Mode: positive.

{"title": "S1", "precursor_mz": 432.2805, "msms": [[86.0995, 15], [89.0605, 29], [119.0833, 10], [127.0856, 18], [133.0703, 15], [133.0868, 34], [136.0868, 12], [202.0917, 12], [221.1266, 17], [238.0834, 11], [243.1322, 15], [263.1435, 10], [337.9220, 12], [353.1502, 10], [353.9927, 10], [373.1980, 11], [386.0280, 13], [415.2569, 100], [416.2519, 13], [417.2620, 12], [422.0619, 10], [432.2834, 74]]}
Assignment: Tentative composition C18H42NO10+. This spectrum alone may not be enough to confirm it. RT = 123 s

{"title": "S2", "precursor_mz": 192.0653, "msms": [[107.0513, 3], [127.0204, 4], [128.0477, 7], [129.0565, 4], [132.0462, 5], [133.0159, 5], [135.0459, 3], [146.0202, 3], [146.0594, 100, "C9H8NO+ loss of CH2O2"], [146.1540, 3], [147.0638, 15], [167.9552, 3], [167.9781, 4], [170.0826, 5], [174.0535, 34], [181.0736, 4], [186.0049, 4], [188.0152, 4], [192.0654, 43, "C10H10NO3+ precursor"]]}
Assignment: C10H10NO3+; most likely C10H9NO3 as [M+H]+. No structure assigned. A better scan would help confirm this. RT = 124 s

{"title": "S3", "precursor_mz": 179.0174, "msms": [[101.0029, 100, "C2H6NaOS+ loss of C2H6OS"], [102.9986, 6], [134.0164, 4], [134.9324, 3], [134.9626, 3], [134.9769, 3], [150.0159, 4], [155.9747, 5], [156.0304, 10], [157.9723, 6], [159.0092, 3], [169.0534, 3], [174.9868, 4], [176.0492, 6], [176.8624, 2], [179.0145, 11]]}
Assignment: Tentative composition C4H12NaO2S2+. A better scan would help confirm this. RT = 125 s

{"title": "S4", "precursor_mz": 464.2069, "msms": [[76.0214, 10, "C2H6NS+"], [79.0583, 6], [139.1113, 15, "C9H15O+"], [140.1133, 10], [161.0895, 9], [162.0211, 17], [164.1084, 7], [164.9191, 6], [179.0461, 24, "C8H7N2O3+"], [181.0491, 7], [233.0548, 13, "C11H9N2O4+"], [235.1112, 6], [246.0823, 6], [254.9260, 6], [302.1180, 7, "C12H20N3O4S+ loss of C7H14O4"], [308.0911, 100, "C10H18N3O6S+ loss of C9H16O2"], [317.1568, 11], [443.1515, 8], [443.2078, 6], [446.1943, 14, "C19H32N3O7S+ loss of H2O"], [452.1609, 6], [455.7954, 7]]}
Assignment: Tentatively 4-hydroxynonenal glutathione, CCCCCC(O)C(CC=O)SCC(NC(=O)CCC(N)C(=O)O)C(=O)NCC(=O)O or a related isomer (C19H33N3O8S, [M+H]+). Class: Carboxylic acids and derivatives. RT = 132 s.
Possible structures for C19H33N3O8S [M+H]+ (probability): 4-hydroxynonenal glutathione, CCCCCC(O)C(CC=O)SCC(NC(=O)CCC(N)C(=O)O)C(=O)NCC(=O)O (0.23); GSHNA, CCCCCC1OC(O)CC1SCC(NC(=O)CCC(N)C(=O)O)C(=O)NCC(=O)O (0.20); other (0.57)

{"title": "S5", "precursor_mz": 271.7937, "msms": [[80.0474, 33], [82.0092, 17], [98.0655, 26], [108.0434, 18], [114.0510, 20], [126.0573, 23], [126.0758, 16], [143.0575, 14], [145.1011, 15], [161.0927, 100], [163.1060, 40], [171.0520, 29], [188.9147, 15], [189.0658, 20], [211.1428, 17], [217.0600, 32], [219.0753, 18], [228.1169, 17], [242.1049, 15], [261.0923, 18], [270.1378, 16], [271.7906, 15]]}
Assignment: Not annotated. RT = 132 s

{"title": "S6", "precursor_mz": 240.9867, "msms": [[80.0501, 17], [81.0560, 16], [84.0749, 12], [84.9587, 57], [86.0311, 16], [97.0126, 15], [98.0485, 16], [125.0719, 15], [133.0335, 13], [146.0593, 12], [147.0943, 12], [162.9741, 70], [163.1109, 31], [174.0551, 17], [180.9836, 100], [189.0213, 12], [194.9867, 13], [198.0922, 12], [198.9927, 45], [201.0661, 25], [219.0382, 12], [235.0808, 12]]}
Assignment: Unknown. RT = 133 s

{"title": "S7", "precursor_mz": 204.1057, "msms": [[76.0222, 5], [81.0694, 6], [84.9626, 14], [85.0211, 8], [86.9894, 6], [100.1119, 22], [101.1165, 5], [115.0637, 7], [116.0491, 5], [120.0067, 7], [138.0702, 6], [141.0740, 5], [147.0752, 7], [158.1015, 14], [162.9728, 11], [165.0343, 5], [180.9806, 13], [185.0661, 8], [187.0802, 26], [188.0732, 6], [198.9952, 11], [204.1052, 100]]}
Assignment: Tentative composition C9H18NO2S+. This spectrum alone may not be enough to confirm it. RT = 133 s

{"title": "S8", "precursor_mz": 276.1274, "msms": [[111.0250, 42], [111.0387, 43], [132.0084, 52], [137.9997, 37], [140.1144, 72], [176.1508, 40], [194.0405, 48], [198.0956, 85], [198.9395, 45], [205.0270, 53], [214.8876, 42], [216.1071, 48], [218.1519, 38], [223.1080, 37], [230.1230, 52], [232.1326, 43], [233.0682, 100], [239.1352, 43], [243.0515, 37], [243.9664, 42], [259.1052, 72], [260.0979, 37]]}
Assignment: Neutral losses: CH2O2 to 230.1230, C2H4O2 to 216.1071. RT = 135 s

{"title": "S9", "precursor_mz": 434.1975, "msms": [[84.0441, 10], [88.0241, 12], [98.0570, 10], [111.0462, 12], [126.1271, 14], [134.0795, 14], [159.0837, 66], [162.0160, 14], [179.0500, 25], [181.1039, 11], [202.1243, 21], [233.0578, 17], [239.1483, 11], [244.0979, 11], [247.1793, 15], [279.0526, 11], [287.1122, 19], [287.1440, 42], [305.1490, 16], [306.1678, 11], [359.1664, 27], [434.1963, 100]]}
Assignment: Neutral losses: C2H5NO2 to 359.1664. By mass alone: 126.1271 C8H16N+, 84.0441 C4H6NO+. Often a marker: 84.0441 (glutamate or glutamine fragment); isomers are possible. RT = 139 s

{"title": "S10", "precursor_mz": 462.1915, "msms": [[76.0238, 7], [86.0988, 7], [131.0484, 10], [139.1047, 7], [141.0787, 7], [144.0127, 8], [155.1044, 7], [162.0222, 8, "C5H8NO3S+"], [170.0980, 7], [175.1018, 8], [177.0330, 36], [179.0473, 8], [181.0550, 6, "C9H11NOS+•"], [231.0458, 7], [333.1475, 14, "C14H25N2O5S+ loss of C5H7NO3"], [341.1566, 6, "C15H23N3O6+•"], [387.1665, 9], [423.0829, 6], [451.2976, 7], [452.2492, 7], [459.2023, 7], [462.1880, 100, "C19H32N3O8S+ precursor"]]}
Assignment: Tentative composition C19H32N3O8S+. A better scan would help confirm this. RT = 140 s

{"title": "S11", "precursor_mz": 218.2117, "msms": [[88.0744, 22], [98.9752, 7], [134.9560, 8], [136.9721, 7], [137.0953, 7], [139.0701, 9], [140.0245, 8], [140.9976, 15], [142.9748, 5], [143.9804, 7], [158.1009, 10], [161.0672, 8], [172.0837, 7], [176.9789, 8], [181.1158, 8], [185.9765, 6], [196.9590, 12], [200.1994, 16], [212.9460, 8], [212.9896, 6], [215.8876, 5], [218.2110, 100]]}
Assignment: Tentative composition C12H28NO2+. A better scan would help confirm this. RT = 144 s

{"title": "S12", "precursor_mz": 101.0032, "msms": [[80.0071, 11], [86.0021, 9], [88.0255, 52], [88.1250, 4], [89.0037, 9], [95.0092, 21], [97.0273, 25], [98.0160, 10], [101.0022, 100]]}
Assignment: Tentative composition C2H6NaOS+. Possibly formed in the source. RT = 145 s

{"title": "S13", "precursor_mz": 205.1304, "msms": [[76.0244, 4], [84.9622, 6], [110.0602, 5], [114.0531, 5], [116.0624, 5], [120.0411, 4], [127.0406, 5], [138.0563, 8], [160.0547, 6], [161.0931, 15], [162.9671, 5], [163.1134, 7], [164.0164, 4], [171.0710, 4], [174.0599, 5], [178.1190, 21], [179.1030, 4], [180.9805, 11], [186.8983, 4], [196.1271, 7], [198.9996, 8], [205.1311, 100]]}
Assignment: The ion is C10H18N2NaO+. This ion alone may not settle the call. RT = 152 s

{"title": "S14", "precursor_mz": 183.1491, "msms": [[74.9551, 5], [79.0214, 10], [97.0633, 6], [106.0420, 6], [111.0781, 5], [113.9638, 9], [114.0936, 7], [131.9760, 5], [134.9537, 4], [139.0743, 4], [141.9572, 16], [142.0415, 9], [144.9855, 5], [156.1380, 100, "C9H18NO+ loss of HCN"], [157.0561, 10], [157.1409, 18], [158.9699, 5], [159.0074, 5], [159.9669, 8], [161.1020, 6], [174.0482, 6], [183.1491, 83, "C10H19N2O+ precursor"]]}
Assignment: Tentative composition C10H19N2O+. RT = 153 s

{"title": "S15", "precursor_mz": 593.3339, "msms": [[164.0748, 3], [211.1242, 4, "C14H15N2+"], [224.1332, 2], [270.1339, 4], [271.1403, 3], [284.1461, 2], [285.1606, 12, "C17H21N2O2+"], [286.1631, 2], [343.0901, 2], [343.1656, 100, "C19H23N2O4+"], [344.1724, 82, "C19H24N2O4+•"], [345.1738, 15], [462.2712, 2], [466.2412, 3], [467.2401, 5], [468.2500, 11, "C26H34N3O5+ loss of C7H11NO"], [469.2583, 9, "C28H37O6+ loss of C5H8N4"], [470.2591, 7], [554.2427, 2], [591.3170, 41], [593.3353, 64, "C33H45N4O6+ precursor"]]}
Assignment: C33H45N4O6+; most likely C33H44N4O6 as [M+H]+. No structure assigned. Class: Tetrapyrroles and derivatives. RT = 153 s.
Possible structures for C33H44N4O6 [M+H]+ (probability): CCC1=C(C)C(=O)NC1CC1=NC(=Cc2[nH]c(CC3NC(=O)C(CC)C3C)c(C)c2CCC(=O)O)C(CCC(=O)O)=C1C (in silico) (0.12); CCC=C(C)C(Cc1[nH]c(C=C2N=C(CC3NC(=O)C(C)=C3CC)C(C)=C2CCC(=O)O)c(CCC(=O)O)c1C)NC=O (0.04); other (0.84)

{"title": "S16", "precursor_mz": 157.0353, "msms": [[79.0217, 100, "C2H7OS+ loss of C2H6OS"], [80.0239, 5], [81.0178, 3], [116.0035, 10], [116.0789, 2], [117.0040, 4], [125.0107, 4], [146.0072, 25], [157.0330, 6]]}
Assignment: Tentative composition C4H13O2S2+. RT = 155 s

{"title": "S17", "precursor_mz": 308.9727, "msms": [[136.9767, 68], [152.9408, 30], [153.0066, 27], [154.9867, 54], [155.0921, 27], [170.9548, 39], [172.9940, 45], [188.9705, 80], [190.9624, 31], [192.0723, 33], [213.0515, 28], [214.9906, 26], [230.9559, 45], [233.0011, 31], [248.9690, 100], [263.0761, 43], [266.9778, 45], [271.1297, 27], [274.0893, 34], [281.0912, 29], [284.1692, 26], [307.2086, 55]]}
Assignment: No confident match or formula. RT = 156 s

{"title": "S18", "precursor_mz": 179.0175, "msms": [[79.0231, 4], [80.9496, 4], [91.0571, 3], [101.0036, 100, "C2H6NaOS+ loss of C2H6OS"], [116.0059, 11], [117.9813, 2], [118.9256, 4], [119.0467, 5], [127.0220, 7], [131.9675, 4], [134.9555, 4, "CH4NaO2S2+ loss of C3H8"], [134.9715, 4], [138.0664, 4], [150.9512, 3], [150.9772, 4], [151.9521, 4], [152.9748, 4], [161.0548, 4], [168.9664, 4], [175.9842, 4]]}
Assignment: Tentative composition C4H12NaO2S2+. This ion alone may not settle the call. RT = 159 s

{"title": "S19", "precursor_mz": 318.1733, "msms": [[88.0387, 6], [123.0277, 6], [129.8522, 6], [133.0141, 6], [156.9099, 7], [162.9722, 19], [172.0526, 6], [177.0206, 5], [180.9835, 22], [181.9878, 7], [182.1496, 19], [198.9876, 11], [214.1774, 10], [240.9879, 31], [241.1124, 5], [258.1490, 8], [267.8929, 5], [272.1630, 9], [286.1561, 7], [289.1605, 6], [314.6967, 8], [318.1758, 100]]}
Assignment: By mass alone: 88.0387 C3H6NO2+. RT = 162 s

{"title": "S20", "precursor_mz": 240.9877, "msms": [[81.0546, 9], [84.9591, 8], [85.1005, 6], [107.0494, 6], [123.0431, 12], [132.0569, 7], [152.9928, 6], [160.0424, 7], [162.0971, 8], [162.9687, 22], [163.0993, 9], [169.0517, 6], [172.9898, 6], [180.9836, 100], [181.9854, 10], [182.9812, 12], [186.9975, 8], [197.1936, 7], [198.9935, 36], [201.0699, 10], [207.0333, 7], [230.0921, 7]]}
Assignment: Reads as inorganic or metal-containing ion. A better scan would help confirm this. RT = 166 s

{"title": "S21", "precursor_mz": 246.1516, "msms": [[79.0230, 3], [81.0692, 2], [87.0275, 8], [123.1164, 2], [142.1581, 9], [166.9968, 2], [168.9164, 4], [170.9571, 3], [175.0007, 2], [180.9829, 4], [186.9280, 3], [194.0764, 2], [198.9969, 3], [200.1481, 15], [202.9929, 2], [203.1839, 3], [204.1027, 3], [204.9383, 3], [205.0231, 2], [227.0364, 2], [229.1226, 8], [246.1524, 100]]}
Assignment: The ion is C12H24NO2S+. A better scan would help confirm this. RT = 169 s

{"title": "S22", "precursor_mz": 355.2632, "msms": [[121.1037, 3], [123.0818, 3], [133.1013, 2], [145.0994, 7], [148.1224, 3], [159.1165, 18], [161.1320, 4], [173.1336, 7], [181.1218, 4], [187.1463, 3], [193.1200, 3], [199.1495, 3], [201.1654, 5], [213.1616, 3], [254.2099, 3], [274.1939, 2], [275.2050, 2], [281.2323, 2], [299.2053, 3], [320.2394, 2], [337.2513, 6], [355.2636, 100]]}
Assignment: The ion is C24H35O2+. Possibly formed in the source. RT = 172 s

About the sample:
Species: Mus musculus
Mass spectrometer: maXis
Health: autism spectrum disorder model
Title: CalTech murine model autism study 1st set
